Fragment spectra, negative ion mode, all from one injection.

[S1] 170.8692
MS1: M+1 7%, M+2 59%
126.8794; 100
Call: Reads as inorganic or metal-containing ion. Estimated probability 0.65. Retention time: 409 s. CE 30.

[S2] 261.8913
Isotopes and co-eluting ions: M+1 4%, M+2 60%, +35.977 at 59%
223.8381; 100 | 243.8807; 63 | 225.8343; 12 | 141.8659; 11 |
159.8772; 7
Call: Reads as inorganic or metal-containing ion. Estimated probability 0.80. Retention time: 415 s. CE 30.

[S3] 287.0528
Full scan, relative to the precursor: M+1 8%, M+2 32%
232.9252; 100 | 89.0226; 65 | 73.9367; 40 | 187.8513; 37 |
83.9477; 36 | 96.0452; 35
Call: Reads as inorganic or metal-containing ion. Estimated probability 0.65. Retention time: 381 s. CE 30.

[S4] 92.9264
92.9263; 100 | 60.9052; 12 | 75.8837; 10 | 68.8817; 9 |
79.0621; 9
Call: Reads as inorganic or metal-containing ion. Estimated probability 0.65. Retention time: 408 s. CE 30.

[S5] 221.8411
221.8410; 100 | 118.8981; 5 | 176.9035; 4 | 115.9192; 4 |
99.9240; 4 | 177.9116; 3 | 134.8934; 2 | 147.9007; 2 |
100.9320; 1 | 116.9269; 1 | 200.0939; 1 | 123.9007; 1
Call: Reads as inorganic or metal-containing ion. Estimated probability 0.80. The spectrum may be mixed. Retention time: 414 s. CE 30.

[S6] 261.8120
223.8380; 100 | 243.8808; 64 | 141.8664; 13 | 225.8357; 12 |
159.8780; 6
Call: Reads as inorganic or metal-containing ion. Estimated probability 0.80. The spectrum may be mixed. Retention time: 414 s. CE 30.

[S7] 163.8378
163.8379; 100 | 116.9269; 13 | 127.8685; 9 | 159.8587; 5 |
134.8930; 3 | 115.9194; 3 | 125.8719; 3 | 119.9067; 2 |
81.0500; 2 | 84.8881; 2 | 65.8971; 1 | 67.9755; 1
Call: Reads as inorganic or metal-containing ion. Estimated probability 0.80. Retention time: 414 s. CE 30.

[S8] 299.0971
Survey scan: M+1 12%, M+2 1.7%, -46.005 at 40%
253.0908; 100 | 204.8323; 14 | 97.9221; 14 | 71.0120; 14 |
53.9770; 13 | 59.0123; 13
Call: Composition C10H19O10-; not identified further. Likely class: Glycerolipids. A better scan would help confirm this. Estimated probability 0.98. Retention time: 475 s. CE 30.
Assigned peaks: m/z 59.0123 C2H3O2-; m/z 253.0908 C9H17O8- loss of CH2O2

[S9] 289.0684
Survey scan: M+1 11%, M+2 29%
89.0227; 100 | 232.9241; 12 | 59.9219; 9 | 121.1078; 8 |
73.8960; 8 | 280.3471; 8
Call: Tentative formulas, best first: C9H18ClO8- (40% of fragment height). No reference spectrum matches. Retention time: 384 s. CE 30.

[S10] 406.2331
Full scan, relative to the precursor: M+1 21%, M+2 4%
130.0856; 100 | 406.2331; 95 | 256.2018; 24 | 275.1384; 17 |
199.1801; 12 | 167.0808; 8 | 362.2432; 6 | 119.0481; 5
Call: Likely formula C21H33N3O5 ([M-H]-, ion C21H32N3O5-). Estimated probability 0.99. Retention time: 365 s. CE 30.
Assigned peaks: m/z 119.0481 C8H7O-; m/z 130.0856 C6H12NO2-; m/z 167.0808 C8H11N2O2-; m/z 199.1801 C11H23N2O-; m/z 275.1384 C15H19N2O3-; m/z 362.2432 C20H32N3O3- loss of CO2; m/z 406.2331 C21H32N3O5- (precursor)
Ranked candidates for C21H33N3O5 [M-H]-: Neurotensin 11-13, CCC(C)C(NC(=O)C(N)Cc1ccc(O)cc1)C(=O)NC(CC(C)C)C(=O)O 0.07; Tyr-Leu-Leu, CC(C)CC(NC(=O)C(CC(C)C)NC(=O)C(N)Cc1ccc(O)cc1)C(=O)O 0.05; none of these 0.88

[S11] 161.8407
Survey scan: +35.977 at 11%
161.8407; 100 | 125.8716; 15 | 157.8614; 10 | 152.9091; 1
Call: Reads as inorganic or metal-containing ion. Estimated probability 0.80. Retention time: 410 s. CE 30.

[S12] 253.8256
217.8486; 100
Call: Reads as inorganic or metal-containing ion. Estimated probability 0.65. Retention time: 414 s. CE 30.

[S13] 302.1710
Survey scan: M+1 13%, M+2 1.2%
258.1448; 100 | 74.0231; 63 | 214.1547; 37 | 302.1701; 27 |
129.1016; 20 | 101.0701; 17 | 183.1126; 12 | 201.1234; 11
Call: Likely formula C13H25N3O5 ([M-H]-, ion C13H24N3O5-). Estimated probability 0.97. Retention time: 485 s. CE 30.
Assigned peaks: m/z 74.0231 C2H4NO2-; m/z 101.0701 C4H9N2O-; m/z 129.1016 C6H13N2O-; m/z 183.1126 C9H15N2O2-; m/z 201.1234 C9H17N2O3-; m/z 214.1547 C10H20N3O2- loss of C3H4O3; m/z 302.1701 C13H24N3O5- (precursor)
Ranked candidates for C13H25N3O5 [M-H]-: Ala-Ile-Thr, CCC(C)C(NC(=O)C(C)N)C(=O)NC(C(=O)O)C(C)O 0.06; Ala-Leu-Thr, CC(C)CC(NC(=O)C(C)N)C(=O)NC(C(=O)O)C(C)O 0.04; none of these 0.90

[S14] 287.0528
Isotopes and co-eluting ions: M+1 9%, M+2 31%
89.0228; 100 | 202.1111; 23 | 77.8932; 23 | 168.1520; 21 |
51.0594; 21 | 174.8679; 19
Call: Tentative formulas, best first: C9H16ClO8- (30% of fragment height); C15H11O6- (30% of fragment height). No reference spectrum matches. Retention time: 340 s. CE 30.

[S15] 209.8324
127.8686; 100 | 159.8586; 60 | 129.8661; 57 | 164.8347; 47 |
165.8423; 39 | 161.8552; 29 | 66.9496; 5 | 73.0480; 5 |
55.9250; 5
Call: Reads as inorganic or metal-containing ion. Estimated probability 0.80. Retention time: 415 s. CE 30.

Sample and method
Organism: Homo sapiens
Instrument: Thermo Q Exactive Plus Orbitrap
Time: time point 1
Material: jejunum lumen supernatant
Method: HILIC, negative mode
Sample metadata: factor: Time point 1
Project: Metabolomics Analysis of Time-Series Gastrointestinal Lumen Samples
